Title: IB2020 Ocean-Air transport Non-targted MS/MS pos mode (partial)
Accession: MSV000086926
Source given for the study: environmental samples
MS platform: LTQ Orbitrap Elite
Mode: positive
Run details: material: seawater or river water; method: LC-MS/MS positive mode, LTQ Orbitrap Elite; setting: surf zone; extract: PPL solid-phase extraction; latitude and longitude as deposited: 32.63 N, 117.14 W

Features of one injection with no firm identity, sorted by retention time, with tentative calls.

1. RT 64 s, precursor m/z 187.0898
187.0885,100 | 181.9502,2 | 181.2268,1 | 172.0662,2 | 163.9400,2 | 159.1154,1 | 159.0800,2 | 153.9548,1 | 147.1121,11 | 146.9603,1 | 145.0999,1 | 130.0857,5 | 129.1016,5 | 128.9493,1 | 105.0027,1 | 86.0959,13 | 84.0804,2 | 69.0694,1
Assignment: Ion formula probably C8H15N2OS+.
Peak assignments: 187.0885 = C8H15N2OS+ (precursor); 129.1016 = C6H13N2O+ (C2H2S lost); 86.0959 = C5H12N+; 84.0804 = C5H10N+; 69.0694 = C5H9+

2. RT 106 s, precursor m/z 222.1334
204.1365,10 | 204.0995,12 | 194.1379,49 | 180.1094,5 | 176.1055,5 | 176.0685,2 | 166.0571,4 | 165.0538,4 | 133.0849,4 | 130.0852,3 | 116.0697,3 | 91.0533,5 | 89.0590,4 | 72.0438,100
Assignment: [M+H]+ of C9H19NO5, probably N-[2-[2-[2-(2-hydroxyethoxy)ethoxy]ethoxy]ethyl]formamide, O=CNCCOCCOCCOCCO. Likely class: Carboxylic acids and derivatives.
Peak assignments: 194.1379 = C8H20NO4+ (CO lost); 91.0533 = C7H7+; 72.0438 = C3H6NO+
Structure candidates for C9H19NO5 [M+H]+, most likely first: N-[2-[2-[2-(2-hydroxyethoxy)ethoxy]ethoxy]ethyl]formamide, O=CNCCOCCOCCOCCO, p=72%; something else, p=28%

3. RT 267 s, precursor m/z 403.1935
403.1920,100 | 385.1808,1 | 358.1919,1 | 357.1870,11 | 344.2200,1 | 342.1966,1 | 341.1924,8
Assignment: Neutral losses: H2O to 385.1808, CH2O2 to 357.1870. Tentative formulas, best first: C23H31O4S+ (70% of fragment height).
